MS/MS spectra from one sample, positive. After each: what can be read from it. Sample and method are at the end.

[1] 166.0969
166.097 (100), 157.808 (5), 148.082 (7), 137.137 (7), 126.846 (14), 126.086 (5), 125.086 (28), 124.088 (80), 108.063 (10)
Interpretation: Ion C8H12N3O+, likely [M+H]+ of C8H11N3O; structure open. A better scan would help confirm this. RT = 8.6 min.
Peak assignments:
- 124.088 C6H10N3+ (C2H2O lost)
- 166.097 precursor
Structure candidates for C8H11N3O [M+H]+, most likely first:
- N-(2,5-dimethylpyrimidin-4-yl)acetamide, CC(=O)Nc1nc(C)ncc1C (in silico) 0.06
- N-(2,6-dimethylpyrimidin-4-yl)acetamide, CC(=O)Nc1cc(C)nc(C)n1 (in silico) 0.05
- N-(4,6-dimethylpyrimidin-2-yl)acetamide, CC(=O)Nc1nc(C)cc(C)n1 0.05
- none of these 0.84

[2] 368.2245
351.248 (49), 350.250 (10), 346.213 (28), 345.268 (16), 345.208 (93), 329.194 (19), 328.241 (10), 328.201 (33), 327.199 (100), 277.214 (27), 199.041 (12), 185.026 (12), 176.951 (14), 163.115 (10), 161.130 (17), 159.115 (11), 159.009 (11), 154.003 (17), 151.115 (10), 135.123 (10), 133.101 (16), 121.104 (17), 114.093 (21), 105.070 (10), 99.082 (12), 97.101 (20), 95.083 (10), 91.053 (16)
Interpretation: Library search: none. No confident formula. Low-mass fragments fit 114.093 C6H12NO+, 99.082 C6H11O+, 97.101 C7H13+. RT = 5.8 min

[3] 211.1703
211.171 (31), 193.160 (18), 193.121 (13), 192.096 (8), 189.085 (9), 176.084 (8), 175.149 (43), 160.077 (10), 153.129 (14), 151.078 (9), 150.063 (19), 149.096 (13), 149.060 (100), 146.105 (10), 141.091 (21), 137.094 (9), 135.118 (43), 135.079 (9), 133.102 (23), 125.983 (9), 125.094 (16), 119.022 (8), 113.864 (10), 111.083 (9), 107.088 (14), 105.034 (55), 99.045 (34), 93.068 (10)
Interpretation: Ion C13H23O2+, likely [M+H]+ of C13H22O2; structure open. RT = 4.0 min

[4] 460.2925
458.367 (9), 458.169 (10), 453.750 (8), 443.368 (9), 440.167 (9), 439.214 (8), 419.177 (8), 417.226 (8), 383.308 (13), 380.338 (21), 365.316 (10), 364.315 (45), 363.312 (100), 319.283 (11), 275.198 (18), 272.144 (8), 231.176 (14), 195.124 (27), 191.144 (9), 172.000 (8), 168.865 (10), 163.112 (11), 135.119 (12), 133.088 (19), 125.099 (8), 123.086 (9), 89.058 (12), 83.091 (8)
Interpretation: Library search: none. No confident formula. Neutral losses: SO3 to 380.338. Low-mass fragments fit 89.058 C4H9O2+. RT = 6.0 min

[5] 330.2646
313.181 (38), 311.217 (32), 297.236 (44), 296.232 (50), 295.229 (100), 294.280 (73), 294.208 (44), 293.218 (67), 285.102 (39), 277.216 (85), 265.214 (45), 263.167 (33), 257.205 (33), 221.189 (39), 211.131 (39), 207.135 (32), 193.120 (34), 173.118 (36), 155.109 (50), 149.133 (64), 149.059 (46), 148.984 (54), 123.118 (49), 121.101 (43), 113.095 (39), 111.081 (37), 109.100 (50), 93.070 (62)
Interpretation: Tentative composition C18H36NO4+. Some main peaks are unassigned, so the spectrum may be mixed. RT = 5.4 min

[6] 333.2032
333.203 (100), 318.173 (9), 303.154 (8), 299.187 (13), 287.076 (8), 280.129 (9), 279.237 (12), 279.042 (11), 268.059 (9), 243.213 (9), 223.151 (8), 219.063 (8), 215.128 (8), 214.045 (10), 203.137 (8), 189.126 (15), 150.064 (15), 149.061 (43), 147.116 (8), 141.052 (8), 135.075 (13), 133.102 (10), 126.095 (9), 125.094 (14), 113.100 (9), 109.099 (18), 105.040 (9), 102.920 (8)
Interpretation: Ion formula C18H30NaO4+; adduct and structure open. Another ion of the same compound would help confirm this. RT = 5.1 min

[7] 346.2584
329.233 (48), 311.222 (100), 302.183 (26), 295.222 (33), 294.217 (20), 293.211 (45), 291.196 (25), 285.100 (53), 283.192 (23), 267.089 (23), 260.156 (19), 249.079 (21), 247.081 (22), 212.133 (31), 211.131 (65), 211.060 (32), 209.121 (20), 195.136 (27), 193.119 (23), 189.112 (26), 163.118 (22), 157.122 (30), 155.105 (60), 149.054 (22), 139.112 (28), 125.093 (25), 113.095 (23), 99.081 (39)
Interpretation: Tentative composition C18H36NO5+. Another ion of the same compound would help confirm this. Some main peaks are unassigned, so the spectrum may be mixed. RT = 4.6 min

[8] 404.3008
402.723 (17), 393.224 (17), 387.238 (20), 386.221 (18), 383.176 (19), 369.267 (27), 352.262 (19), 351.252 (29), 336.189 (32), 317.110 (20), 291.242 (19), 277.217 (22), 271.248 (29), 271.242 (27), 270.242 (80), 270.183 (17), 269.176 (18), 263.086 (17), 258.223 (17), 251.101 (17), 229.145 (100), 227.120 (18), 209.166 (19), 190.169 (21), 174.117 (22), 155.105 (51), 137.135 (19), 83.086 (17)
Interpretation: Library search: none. No confident formula. Low-mass fragments fit 83.086 C6H11+. RT = 5.1 min

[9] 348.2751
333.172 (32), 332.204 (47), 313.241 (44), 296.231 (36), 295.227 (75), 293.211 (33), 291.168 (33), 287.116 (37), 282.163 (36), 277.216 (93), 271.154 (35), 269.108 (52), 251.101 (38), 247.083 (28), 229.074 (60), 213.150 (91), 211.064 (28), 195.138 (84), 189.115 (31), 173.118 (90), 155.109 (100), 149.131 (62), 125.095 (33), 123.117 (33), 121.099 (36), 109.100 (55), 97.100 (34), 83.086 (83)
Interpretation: Ion C18H38NO5+, likely [M+NH4]+ of C18H34O5; structure open. Some main peaks are unassigned, so the spectrum may be mixed. RT = 4.3 min

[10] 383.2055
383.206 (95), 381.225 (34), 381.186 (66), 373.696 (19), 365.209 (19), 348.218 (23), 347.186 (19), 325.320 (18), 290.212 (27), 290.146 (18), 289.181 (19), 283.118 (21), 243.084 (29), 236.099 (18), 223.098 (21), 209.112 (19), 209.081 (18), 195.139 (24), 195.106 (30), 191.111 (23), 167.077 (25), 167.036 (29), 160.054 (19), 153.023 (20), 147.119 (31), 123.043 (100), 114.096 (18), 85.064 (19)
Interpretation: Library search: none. No confident formula. Neutral losses: 2 H2O to 347.186. RT = 3.7 min

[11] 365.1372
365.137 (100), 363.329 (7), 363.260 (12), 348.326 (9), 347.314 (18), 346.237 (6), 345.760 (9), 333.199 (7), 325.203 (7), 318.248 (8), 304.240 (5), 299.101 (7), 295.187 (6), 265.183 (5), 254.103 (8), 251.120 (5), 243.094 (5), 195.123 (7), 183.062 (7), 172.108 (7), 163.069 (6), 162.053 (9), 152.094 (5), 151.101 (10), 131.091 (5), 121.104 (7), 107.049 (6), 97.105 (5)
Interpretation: Tentative composition C20H22NaO5+. Another ion of the same compound would help confirm this. RT = 7.3 min

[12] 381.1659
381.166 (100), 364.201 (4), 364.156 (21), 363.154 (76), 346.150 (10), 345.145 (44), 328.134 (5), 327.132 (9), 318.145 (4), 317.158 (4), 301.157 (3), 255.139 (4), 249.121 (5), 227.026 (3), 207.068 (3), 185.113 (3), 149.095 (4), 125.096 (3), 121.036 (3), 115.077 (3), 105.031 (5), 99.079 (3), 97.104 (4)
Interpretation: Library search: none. Formula candidates: C18H25N2O7+, score 0.67. If right, neutral C18H24N2O7, [M+H]+. If C18H25N2O7+: assigned ions: 363.154 C18H23N2O6+, 345.145 C18H21N2O5+, 327.132 C18H19N2O4+, 301.157 C17H21N2O3+, 255.139 C17H19O2+, 149.095 C10H13O+, 125.096 C8H13O+, 115.077 C6H11O2+, 105.031 C2H5N2O3+, 99.079 C6H11O+. Neutral losses: H2O to 363.154, 2 H2O to 345.145, 3 H2O to 327.132. RT = 3.1 min

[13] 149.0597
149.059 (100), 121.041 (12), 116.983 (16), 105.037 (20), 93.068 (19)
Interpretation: Ion C9H9O2+, likely [M+H]+ of C9H8O2; structure open. RT = 7.5 min

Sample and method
Organism: Homo sapiens
MS platform: maXis (Bruker Daltonics maXis series)
Preparation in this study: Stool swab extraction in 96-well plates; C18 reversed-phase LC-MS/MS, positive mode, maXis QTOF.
Material: human stool
Dataset: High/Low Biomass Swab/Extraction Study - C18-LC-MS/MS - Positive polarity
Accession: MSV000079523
